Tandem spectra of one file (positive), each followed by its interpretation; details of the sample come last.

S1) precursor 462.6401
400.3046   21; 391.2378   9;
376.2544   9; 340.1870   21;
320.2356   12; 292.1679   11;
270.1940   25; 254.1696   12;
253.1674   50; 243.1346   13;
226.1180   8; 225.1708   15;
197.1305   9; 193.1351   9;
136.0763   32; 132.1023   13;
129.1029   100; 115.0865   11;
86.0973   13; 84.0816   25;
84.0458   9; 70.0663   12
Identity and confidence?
Low-mass fragments fit 132.1023 C6H14NO2+, 115.0865 C5H11N2O+. Formula: undetermined. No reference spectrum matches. RT = 3.5 min

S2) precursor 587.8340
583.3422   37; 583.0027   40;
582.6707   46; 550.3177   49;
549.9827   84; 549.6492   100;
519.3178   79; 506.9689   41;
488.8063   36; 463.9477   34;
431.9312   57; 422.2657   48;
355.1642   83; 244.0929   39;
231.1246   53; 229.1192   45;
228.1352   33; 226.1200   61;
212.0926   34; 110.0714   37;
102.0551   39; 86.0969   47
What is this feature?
Low-mass fragments fit 102.0551 C4H8NO2+, 86.0969 C5H12N+. Formula: undetermined. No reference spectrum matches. RT = 3.6 min

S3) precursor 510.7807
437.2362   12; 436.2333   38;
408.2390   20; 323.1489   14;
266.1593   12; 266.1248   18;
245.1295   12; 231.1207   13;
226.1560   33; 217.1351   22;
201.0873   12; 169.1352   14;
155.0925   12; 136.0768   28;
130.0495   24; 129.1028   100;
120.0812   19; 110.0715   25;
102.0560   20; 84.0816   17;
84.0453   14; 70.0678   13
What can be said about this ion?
Low-mass fragments fit 155.0925 C6H11N4O+, 130.0495 C5H8NO3+, 120.0812 C8H10N+. Formula: undetermined. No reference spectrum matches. RT = 3.8 min

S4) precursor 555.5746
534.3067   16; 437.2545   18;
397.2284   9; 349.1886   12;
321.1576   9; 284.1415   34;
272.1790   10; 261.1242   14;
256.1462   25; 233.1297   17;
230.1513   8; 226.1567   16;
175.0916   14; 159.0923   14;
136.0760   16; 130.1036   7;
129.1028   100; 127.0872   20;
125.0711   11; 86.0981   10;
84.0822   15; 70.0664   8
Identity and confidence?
Low-mass fragments fit 136.0760 C8H10NO+, 125.0711 C6H9N2O+. Formula: undetermined. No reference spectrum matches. RT = 3.9 min

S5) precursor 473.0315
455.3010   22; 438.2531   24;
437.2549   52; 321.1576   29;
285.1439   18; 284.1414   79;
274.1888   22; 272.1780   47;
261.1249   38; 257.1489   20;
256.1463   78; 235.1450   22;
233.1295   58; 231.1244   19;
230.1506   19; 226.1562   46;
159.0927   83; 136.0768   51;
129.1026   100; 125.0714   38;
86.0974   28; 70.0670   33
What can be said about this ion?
Low-mass fragments fit 129.1026 C6H13N2O+, 125.0714 C6H9N2O+. Formula: undetermined. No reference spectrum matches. RT = 3.9 min

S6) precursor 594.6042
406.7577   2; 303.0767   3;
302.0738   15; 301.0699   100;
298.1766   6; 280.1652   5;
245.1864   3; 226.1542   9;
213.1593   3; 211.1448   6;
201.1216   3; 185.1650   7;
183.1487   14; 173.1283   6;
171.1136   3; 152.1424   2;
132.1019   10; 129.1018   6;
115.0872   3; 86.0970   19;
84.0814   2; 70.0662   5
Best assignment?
Low-mass fragments fit 173.1283 C8H17N2O2+, 132.1019 C6H14NO2+, 86.0970 C5H12N+. Formula: undetermined. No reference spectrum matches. RT = 4.1 min

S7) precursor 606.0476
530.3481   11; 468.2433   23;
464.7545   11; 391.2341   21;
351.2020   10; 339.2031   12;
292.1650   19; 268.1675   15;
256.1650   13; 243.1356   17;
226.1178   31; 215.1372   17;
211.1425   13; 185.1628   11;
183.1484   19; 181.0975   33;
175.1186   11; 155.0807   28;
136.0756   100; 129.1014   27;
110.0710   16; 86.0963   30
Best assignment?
Low-mass fragments fit 136.0756 C8H10NO+, 110.0710 C5H8N3+, 86.0963 C5H12N+. Formula: undetermined. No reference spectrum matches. RT = 4.2 min

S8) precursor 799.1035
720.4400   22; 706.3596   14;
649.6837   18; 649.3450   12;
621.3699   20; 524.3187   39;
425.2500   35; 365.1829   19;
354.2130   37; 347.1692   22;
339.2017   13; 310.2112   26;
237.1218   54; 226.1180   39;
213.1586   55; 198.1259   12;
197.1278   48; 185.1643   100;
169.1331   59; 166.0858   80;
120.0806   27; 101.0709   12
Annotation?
Low-mass fragments fit 120.0806 C8H10N+, 101.0709 C4H9N2O+. Formula: undetermined. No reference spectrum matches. RT = 4.2 min

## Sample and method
Source given for the study: food metagenome
Acquired on: maXis
This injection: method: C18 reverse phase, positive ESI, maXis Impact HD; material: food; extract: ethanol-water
Study: GFOP - Food - Plate1-26;28
MassIVE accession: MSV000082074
